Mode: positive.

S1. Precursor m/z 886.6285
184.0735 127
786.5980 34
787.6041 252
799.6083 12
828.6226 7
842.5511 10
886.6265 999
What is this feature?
Ion formula probably C50H90NNaO8P+. Elutes at 7.1 min.

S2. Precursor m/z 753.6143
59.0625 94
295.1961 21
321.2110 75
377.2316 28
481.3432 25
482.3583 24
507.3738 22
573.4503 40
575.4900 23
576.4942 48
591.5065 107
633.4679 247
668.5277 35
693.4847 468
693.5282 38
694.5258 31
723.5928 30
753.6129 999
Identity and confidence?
Ion formula probably C47H81N2O5+. This ion alone may not settle the call. Elutes at 7.9 min.

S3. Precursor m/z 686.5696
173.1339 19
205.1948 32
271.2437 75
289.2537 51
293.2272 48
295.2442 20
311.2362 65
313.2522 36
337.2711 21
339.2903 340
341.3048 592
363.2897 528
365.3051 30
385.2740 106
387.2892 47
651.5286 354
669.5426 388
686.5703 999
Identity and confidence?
Ion formula probably C43H76NO5+. Elutes at 8.0 min.
Peak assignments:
- 205.1948 C15H25+
- 271.2437 C20H31+
- 289.2537 C20H33O+
- 293.2272 C22H29+
- 311.2362 C22H31O+
- 313.2522 C22H33O+
- 339.2903 C21H39O3+
- 341.3048 C21H41O3+
- 363.2897 C23H39O3+
- 365.3051 C23H41O3+
- 385.2740 C25H37O3+
- 387.2892 C25H39O3+
- 669.5426 C43H73O5+ loss of NH3
- 686.5703 C43H76NO5+ precursor

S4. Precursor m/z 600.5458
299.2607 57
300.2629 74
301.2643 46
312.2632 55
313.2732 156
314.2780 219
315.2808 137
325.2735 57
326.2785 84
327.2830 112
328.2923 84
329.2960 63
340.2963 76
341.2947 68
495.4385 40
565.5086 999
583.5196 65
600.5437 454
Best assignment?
Ion formula probably C36H72NO5+. What was isolated is the M+2 isotope of that ion. Elutes at 7.8 min.

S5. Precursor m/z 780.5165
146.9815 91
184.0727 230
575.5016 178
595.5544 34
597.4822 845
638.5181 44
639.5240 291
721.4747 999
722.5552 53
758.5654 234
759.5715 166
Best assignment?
Ion formula probably C43H75NO9P+. Elutes at 6.5 min.
Peak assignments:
- 184.0727 C5H15NO4P+
- 575.5016 C37H67O4+

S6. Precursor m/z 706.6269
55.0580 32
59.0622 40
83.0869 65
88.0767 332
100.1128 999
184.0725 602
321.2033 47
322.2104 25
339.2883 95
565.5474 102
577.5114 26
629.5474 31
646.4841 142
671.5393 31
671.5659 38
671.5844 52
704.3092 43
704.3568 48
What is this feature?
By mass alone: 100.1128 C6H14N+, 88.0767 C4H10NO+. No confident formula. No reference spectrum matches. Elutes at 7.9 min.

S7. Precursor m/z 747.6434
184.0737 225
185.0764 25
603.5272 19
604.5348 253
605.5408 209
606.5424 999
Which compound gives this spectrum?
Ion formula probably C42H87N2O8+. This ion alone may not settle the call. Elutes at 7.1 min.

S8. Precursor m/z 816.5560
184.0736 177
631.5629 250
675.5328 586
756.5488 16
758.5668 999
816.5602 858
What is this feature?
Ion formula probably C47H79NO8P+. Elutes at 6.7 min.

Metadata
Organism or sample type: Homo sapiens
Sample: method: positive mode QTOF; strain: Huh-7; material: cultured liver cells
Dataset: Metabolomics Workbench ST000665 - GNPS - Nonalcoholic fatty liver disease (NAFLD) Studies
Tags: Metabolomics Workbench, ST000665, MS analysis
